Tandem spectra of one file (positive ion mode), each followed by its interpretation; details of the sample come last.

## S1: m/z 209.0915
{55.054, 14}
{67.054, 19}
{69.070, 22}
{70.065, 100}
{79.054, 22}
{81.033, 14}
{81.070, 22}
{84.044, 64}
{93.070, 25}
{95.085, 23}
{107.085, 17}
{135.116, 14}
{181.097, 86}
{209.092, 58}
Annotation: Ion formula probably C10H13N2O3+. Confidence 0.71. Eluted at 0.1 min.
Fragment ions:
55.054 = C4H7+
67.054 = C5H7+
69.070 = C5H9+
70.065 = C4H8N+
79.054 = C6H7+
81.033 = C5H5O+
81.070 = C6H9+
84.044 = C4H6NO+
93.070 = C7H9+
95.085 = C7H11+
107.085 = C8H11+
181.097 = C9H13N2O2+ loss of CO
209.092 = C10H13N2O3+ precursor
Structure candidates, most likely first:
Cyclo(Pro-Glu), O=C(O)CCC1NC(=O)C2CCCN2C1=O as [M+H-H2O]+, p=39%
1,7-diazatricyclo[7.3.0.03,7]dodecane-2,6,8-trione, O=C1C2CCC(=O)N2C(=O)C2CCCN12 as [M+H]+, p=7%
PyroGlu-Pro, O=C1CCC(C(=O)N2CCCC2C(=O)O)N1 as [M+H-H2O]+, p=4%
other, p=50%

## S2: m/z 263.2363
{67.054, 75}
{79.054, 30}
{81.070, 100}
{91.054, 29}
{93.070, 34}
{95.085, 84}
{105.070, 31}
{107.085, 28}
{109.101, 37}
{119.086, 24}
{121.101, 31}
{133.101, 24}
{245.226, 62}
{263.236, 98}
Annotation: Ion formula C18H31O+; adduct and structure open. Likely class: Fatty Acyls. Confidence 1.00. Eluted at 0.1 min.
Fragment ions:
67.054 = C5H7+
79.054 = C6H7+
81.070 = C6H9+
91.054 = C7H7+
93.070 = C7H9+
95.085 = C7H11+
105.070 = C8H9+
107.085 = C8H11+
109.101 = C8H13+
119.086 = C9H11+
121.101 = C9H13+
133.101 = C10H13+
245.226 = C18H29+ loss of H2O
263.236 = C18H31O+ precursor

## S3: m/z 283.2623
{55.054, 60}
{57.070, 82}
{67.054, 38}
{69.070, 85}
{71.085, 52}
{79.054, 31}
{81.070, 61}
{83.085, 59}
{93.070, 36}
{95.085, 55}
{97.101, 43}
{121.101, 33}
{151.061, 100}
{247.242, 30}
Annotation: Ion formula C18H35O2+; adduct and structure open. Confidence 1.00. Eluted at 0.1 min.
Fragment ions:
55.054 = C4H7+
57.070 = C4H9+
67.054 = C5H7+
69.070 = C5H9+
71.085 = C5H11+
79.054 = C6H7+
81.070 = C6H9+
83.085 = C6H11+
93.070 = C7H9+
95.085 = C7H11+
97.101 = C7H13+
121.101 = C9H13+
247.242 = C18H31+ loss of 2 H2O

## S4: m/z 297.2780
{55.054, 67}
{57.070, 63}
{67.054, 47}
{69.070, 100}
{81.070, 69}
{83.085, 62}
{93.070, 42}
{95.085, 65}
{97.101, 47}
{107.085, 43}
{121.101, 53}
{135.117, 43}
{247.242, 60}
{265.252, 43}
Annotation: A weak lead: FA 18:1 methyl ester, C19H36O2, [M+H]+. Confidence 0.65. Eluted at 0.1 min.
Fragment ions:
55.054 = C4H7+
57.070 = C4H9+
67.054 = C5H7+
69.070 = C5H9+
81.070 = C6H9+
83.085 = C6H11+
93.070 = C7H9+
95.085 = C7H11+
97.101 = C7H13+
107.085 = C8H11+
121.101 = C9H13+
135.117 = C10H15+
247.242 = C18H31+ loss of CH6O2
265.252 = C18H33O+ loss of CH4O

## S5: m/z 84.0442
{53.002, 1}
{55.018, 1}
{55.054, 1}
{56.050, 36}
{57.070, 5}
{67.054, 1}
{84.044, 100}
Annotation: Likely formula C4H5NO ([M+H]+, ion C4H6NO+). Confidence 0.79. Eluted at 0.2 min.
Fragment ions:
56.050 = C3H6N+ loss of CO
84.044 = C4H6NO+ precursor

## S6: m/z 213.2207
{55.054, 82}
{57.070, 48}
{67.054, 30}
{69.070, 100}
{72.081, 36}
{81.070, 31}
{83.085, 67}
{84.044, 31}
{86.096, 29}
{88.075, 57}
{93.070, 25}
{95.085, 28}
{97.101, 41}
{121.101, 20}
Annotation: By mass alone: 97.101 C7H13+, 83.085 C6H11+, 69.070 C5H9+, 57.070 C4H9+, 55.054 C4H7+. Formula: undetermined. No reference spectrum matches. Eluted at 0.1 min.

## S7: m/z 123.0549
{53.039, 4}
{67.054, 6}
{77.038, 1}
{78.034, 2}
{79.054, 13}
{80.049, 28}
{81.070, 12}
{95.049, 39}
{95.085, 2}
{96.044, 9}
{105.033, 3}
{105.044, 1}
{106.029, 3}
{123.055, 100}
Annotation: Ion formula C6H7N2O+; adduct and structure open. Eluted at 0.0 min.

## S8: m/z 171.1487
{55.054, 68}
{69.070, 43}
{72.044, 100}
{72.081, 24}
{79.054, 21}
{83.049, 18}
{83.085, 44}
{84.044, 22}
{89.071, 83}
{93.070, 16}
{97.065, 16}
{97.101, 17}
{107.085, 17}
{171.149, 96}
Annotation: Tentatively 3-Cyclohexyl-1,1-dimethylurea, CN(C)C(=O)NC1CCCCC1 (C9H18N2O, [M+H]+). A better scan would help confirm this. Confidence 0.51. Eluted at 0.1 min.
Fragment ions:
55.054 = C4H7+
69.070 = C5H9+
72.044 = C3H6NO+ loss of C6H13N
72.081 = C4H10N+ loss of C5H9NO
79.054 = C6H7+ loss of C3H12N2O
83.049 = C5H7O+ loss of C4H12N2
83.085 = C6H11+ loss of C3H8N2O
84.044 = C4H6NO+ loss of C5H13N
89.071 = C3H9N2O+ loss of C6H10
93.070 = C7H9+ loss of C2H10N2O
97.065 = C6H9O+ loss of C3H10N2
97.101 = C7H13+ loss of C2H6N2O
107.085 = C8H11+ loss of CH8N2O
171.149 = C9H19N2O+ precursor
Structure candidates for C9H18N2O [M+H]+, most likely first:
3-Cyclohexyl-1,1-dimethylurea, CN(C)C(=O)NC1CCCCC1, p=51%
other, p=49%

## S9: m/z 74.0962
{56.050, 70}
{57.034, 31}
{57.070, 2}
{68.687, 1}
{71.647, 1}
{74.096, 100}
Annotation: Ion formula probably C4H12N+. Eluted at 0.2 min.

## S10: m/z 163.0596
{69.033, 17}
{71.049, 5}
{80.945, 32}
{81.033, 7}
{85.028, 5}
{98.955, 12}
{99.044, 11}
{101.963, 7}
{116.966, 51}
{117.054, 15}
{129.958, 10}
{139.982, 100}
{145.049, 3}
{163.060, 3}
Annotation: Ion formula C6H11O5+; adduct and structure open. Some main peaks are unassigned, so the spectrum may be mixed. Eluted at 0.2 min.

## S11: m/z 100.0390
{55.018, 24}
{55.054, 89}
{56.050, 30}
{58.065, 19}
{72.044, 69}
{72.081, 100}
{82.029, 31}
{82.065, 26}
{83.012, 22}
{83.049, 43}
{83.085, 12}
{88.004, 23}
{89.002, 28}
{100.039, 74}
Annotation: Likely formula C4H5NO2 ([M+H]+, ion C4H6NO2+). Eluted at 0.2 min.

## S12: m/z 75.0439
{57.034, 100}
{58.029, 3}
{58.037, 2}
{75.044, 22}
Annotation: Likely formula C3H6O2 ([M+H]+, ion C3H7O2+). Confidence 0.98. Eluted at 0.2 min.
Fragment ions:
57.034 = C3H5O+ loss of H2O
75.044 = C3H7O2+ precursor
Structure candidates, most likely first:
propionate, CCC(=O)O as [M+H]+, p=21%
Reuterin, O=CCCO as [M+H]+, p=13%
Hydroxyacetone, CC(=O)CO as [M+H]+, p=11%
Glycerol, OCC(O)CO as [M+H-H2O]+, p=5%
other, p=50%

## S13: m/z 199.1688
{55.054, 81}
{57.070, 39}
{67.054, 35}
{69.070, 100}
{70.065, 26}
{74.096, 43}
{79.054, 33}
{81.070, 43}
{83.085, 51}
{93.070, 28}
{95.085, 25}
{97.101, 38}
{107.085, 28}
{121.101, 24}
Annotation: By mass alone: 97.101 C7H13+, 95.085 C7H11+, 83.085 C6H11+, 81.070 C6H9+, 69.070 C5H9+, 67.054 C5H7+, 57.070 C4H9+, 55.054 C4H7+. Formula: undetermined. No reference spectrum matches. Eluted at 0.1 min.

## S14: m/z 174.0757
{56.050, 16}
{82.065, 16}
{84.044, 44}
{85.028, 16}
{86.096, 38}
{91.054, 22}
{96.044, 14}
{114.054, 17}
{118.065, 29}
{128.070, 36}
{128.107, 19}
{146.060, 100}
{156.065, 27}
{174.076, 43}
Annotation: Ion formula C7H12NO4+; adduct and structure open. Confidence 0.97. Eluted at 0.1 min.
Fragment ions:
56.050 = C3H6N+
82.065 = C5H8N+ loss of C2H4O4
84.044 = C4H6NO+ loss of C3H6O3
85.028 = C4H5O2+ loss of C3H7NO2
86.096 = C5H12N+ loss of C2O4
96.044 = C5H6NO+ loss of C2H6O3
114.054 = C5H8NO2+ loss of C2H4O2
128.070 = C6H10NO2+ loss of CH2O2
156.065 = C7H10NO3+ loss of H2O
174.076 = C7H12NO4+ precursor

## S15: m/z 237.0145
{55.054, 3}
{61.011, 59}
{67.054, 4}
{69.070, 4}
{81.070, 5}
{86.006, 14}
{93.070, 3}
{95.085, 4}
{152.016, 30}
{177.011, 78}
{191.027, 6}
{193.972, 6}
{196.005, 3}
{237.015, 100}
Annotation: Tentatively 2-(4,5-dihydro-1,3-thiazol-2-yl)-1,3-benzothiazol-6-ol, Oc1ccc2nc(C3=NCCS3)sc2c1 (C10H8N2OS2, [M+H]+). Likely class: Benzothiazoles. Confidence 0.52. Eluted at 0.1 min.
Fragment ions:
61.011 = C2H5S+
86.006 = C3H4NS+
152.016 = C7H6NOS+ loss of C3H3NS
177.011 = C8H5N2OS+ loss of C2H4S
191.027 = C9H7N2OS+ loss of CH2S
237.015 = C10H9N2OS2+ precursor
Structure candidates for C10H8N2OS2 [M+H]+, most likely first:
2-(4,5-dihydro-1,3-thiazol-2-yl)-1,3-benzothiazol-6-ol, Oc1ccc2nc(C3=NCCS3)sc2c1, p=52%
2-(4,5-dihydro-1,3-thiazol-2-yl)-1,2-benzothiazol-3-one, O=c1c2ccccc2sn1C1=NCCS1, p=4%
2-(4,5-dihydro-1,3-thiazol-2-yl)-1,3-benzothiazol-4-ol, Oc1cccc2sc(C3=NCCS3)nc12, p=4%
other, p=40%

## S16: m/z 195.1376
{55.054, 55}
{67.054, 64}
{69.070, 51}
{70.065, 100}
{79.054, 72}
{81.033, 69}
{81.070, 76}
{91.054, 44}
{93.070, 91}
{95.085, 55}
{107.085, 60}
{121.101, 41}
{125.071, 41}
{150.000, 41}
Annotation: By mass alone: 125.071 C6H9N2O+, 121.101 C9H13+, 107.085 C8H11+, 95.085 C7H11+, 93.070 C7H9+, 91.054 C7H7+, 81.070 C6H9+, 81.033 C5H5O+, 79.054 C6H7+, 69.070 C5H9+, 67.054 C5H7+, 55.054 C4H7+. Formula: undetermined. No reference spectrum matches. Eluted at 0.2 min.

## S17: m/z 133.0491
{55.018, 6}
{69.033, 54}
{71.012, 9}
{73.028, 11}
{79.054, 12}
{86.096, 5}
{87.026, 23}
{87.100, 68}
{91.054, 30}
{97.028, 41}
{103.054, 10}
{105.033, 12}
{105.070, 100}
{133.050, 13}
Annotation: Ion formula probably C5H9O4+. May be an in-source fragment. Eluted at 0.1 min.

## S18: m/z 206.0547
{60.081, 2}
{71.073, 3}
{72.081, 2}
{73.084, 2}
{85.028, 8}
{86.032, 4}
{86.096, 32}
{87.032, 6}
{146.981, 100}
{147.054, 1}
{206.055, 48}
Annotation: Likely Phosphocholine, C[N+](C)(C)CCOP(=O)([O-])O (C5H14NO4P, [M+Na]+). Likely class: Organic phosphoric acids and derivatives. Confidence 0.90. Eluted at 0.3 min.
Fragment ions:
86.096 = C5H12N+
146.981 = C2H5NaO4P+ loss of C3H9N
206.055 = C5H14NNaO4P+ precursor
Structure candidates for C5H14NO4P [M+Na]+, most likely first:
Phosphocholine, C[N+](C)(C)CCOP(=O)([O-])O, p=90%
other, p=10%

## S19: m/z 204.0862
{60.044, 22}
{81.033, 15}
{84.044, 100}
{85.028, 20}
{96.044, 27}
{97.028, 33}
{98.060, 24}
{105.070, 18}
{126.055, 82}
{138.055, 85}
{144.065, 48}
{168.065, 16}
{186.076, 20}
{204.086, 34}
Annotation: Likely N-acetylglucosamine, CC(=O)NC1C(O)OC(CO)C(O)C1O or a close isomer (C8H15NO6, [M+H-H2O]+). Confidence 0.70. Eluted at 0.1 min.
Fragment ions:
60.044 = C2H6NO+
81.033 = C5H5O+
84.044 = C4H6NO+
85.028 = C4H5O2+
96.044 = C5H6NO+
97.028 = C5H5O2+
98.060 = C5H8NO+
126.055 = C6H8NO2+ loss of C2H6O3
138.055 = C7H8NO2+ loss of CH6O3
144.065 = C6H10NO3+ loss of C2H4O2
168.065 = C8H10NO3+ loss of 2 H2O
186.076 = C8H12NO4+ loss of H2O
204.086 = C8H14NO5+ precursor
Structure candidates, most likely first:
N-acetylglucosamine, CC(=O)NC1C(O)OC(CO)C(O)C1O as [M+H-H2O]+, p=27%
N-Acetyl-D-Mannosamine, CC(=O)NC(C=O)C(O)C(O)C(O)CO as [M+H-H2O]+, p=12%
CC(=O)NC1C2OCC(O2)C(O)C1O as [M+H]+, p=10%
CC(=O)NC1C(O)C(O)OC(CO)C1O as [M+H-H2O]+, p=4%
other, p=47%

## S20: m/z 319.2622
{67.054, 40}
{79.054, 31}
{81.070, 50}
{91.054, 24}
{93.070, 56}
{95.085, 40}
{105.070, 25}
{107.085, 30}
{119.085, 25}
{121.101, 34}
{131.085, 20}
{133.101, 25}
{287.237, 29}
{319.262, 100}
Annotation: A weak lead: FA 20:3;O methyl ester, C21H36O3, [M+H-H2O]+. Confidence 0.74. Eluted at 0.1 min.
Fragment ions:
67.054 = C5H7+
79.054 = C6H7+
81.070 = C6H9+
91.054 = C7H7+
93.070 = C7H9+
95.085 = C7H11+
105.070 = C8H9+
107.085 = C8H11+
119.085 = C9H11+
121.101 = C9H13+
131.085 = C10H11+
133.101 = C10H13+
287.237 = C20H31O+ loss of CH4O
319.262 = C21H35O2+ precursor

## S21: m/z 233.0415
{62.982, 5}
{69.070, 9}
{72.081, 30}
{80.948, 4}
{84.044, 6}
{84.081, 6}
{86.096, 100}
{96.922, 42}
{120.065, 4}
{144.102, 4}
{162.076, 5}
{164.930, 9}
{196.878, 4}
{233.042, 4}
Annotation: By mass alone: 84.081 C5H10N+, 84.044 C4H6NO+, 72.081 C4H10N+. Formula: undetermined. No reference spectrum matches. Eluted at 0.3 min.

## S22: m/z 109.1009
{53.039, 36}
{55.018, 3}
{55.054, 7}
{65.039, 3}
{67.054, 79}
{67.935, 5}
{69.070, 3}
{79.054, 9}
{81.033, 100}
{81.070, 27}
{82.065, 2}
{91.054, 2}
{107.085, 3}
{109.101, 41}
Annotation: Ion formula C8H13+; adduct and structure open. Confidence 1.00. Eluted at 0.2 min.
Fragment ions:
53.039 = C4H5+ loss of C4H8
55.054 = C4H7+ loss of C4H6
67.054 = C5H7+ loss of C3H6
79.054 = C6H7+ loss of C2H6
81.070 = C6H9+ loss of C2H4
109.101 = C8H13+ precursor

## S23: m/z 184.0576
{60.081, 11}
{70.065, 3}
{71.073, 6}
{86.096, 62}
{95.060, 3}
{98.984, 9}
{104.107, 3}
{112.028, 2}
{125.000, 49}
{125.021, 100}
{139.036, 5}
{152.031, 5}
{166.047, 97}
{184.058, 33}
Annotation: Ion formula probably C6H11NNaO4+. Confidence 0.57. Eluted at 0.3 min.
Fragment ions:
60.081 = C3H10N+
125.021 = C4H6NaO3+ loss of C2H5NO
139.036 = C5H8NaO3+ loss of CH3NO
152.031 = C5H7NNaO3+ loss of CH4O
166.047 = C6H9NNaO3+ loss of H2O
184.058 = C6H11NNaO4+ precursor
Structure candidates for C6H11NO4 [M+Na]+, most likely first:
Glutamic acid gamma methyl ester, COC(=O)CCC(N)C(=O)O, p=34%
other, p=66%

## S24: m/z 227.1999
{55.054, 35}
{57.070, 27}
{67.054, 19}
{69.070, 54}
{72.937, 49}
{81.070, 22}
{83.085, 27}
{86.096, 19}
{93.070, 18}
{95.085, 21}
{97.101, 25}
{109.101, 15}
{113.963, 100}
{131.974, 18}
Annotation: By mass alone: 109.101 C8H13+, 97.101 C7H13+, 95.085 C7H11+, 83.085 C6H11+, 81.070 C6H9+, 69.070 C5H9+, 67.054 C5H7+, 57.070 C4H9+, 55.054 C4H7+. Formula: undetermined. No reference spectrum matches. Eluted at 0.1 min.

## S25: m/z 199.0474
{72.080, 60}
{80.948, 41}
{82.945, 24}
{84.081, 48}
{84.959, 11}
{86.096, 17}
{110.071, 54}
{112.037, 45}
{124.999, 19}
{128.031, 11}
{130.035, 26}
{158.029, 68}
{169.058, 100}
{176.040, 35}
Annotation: Ion formula probably C6H12KN2O3+. This ion alone may not settle the call. Eluted at 0.3 min.

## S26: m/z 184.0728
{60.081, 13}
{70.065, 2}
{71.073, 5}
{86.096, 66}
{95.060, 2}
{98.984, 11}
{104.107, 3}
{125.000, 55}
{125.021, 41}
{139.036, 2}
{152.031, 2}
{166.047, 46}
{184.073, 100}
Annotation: Ion formula C5H15NO4P+; adduct and structure open. Likely class: Organonitrogen compounds. Confidence 0.96. Eluted at 0.3 min.
Fragment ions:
60.081 = C3H10N+
86.096 = C5H12N+ loss of H3PO4
98.984 = H4O4P+ loss of C5H11N
104.107 = C5H14NO+ loss of HPO3
125.000 = C2H6O4P+ loss of C3H9N
184.073 = C5H15NO4P+ precursor
Structure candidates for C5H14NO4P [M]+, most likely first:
Phosphocholine, C[N+](C)(C)CCOP(=O)([O-])O, p=48%
other, p=52%

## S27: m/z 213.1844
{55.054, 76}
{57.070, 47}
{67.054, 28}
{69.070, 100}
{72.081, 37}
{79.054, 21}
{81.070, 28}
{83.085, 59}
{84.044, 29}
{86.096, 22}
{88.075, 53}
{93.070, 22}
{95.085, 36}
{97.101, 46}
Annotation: By mass alone: 97.101 C7H13+, 95.085 C7H11+, 83.085 C6H11+, 81.070 C6H9+, 69.070 C5H9+, 67.054 C5H7+, 57.070 C4H9+, 55.054 C4H7+. Formula: undetermined. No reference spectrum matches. Eluted at 0.1 min.

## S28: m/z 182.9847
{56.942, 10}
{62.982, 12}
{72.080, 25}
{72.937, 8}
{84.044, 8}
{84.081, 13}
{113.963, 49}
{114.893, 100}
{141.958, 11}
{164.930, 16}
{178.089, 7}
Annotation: Reads as inorganic or metal-containing ion. Confidence 0.80. Eluted at 0.2 min.

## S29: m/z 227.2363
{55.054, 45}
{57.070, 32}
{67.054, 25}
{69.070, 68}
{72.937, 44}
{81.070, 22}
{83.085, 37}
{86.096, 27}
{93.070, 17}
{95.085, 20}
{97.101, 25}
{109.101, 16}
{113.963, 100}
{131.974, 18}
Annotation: By mass alone: 97.101 C7H13+, 83.085 C6H11+, 69.070 C5H9+, 57.070 C4H9+, 55.054 C4H7+. Formula: undetermined. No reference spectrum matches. Eluted at 0.1 min.

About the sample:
Species: Mus musculus
Mass spectrometer: Q Exactive
Study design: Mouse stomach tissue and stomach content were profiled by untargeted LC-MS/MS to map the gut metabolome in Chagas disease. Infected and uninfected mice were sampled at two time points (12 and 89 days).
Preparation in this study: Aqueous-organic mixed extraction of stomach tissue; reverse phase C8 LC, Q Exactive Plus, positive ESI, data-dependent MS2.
Sample metadata: health: uninfected; time: 89 days; stomach position: middle; material: stomach tissue; method: C8 reverse phase, positive ESI, Q Exactive Plus, ddMS2
Data set: Mice GIMap Stomach Positive
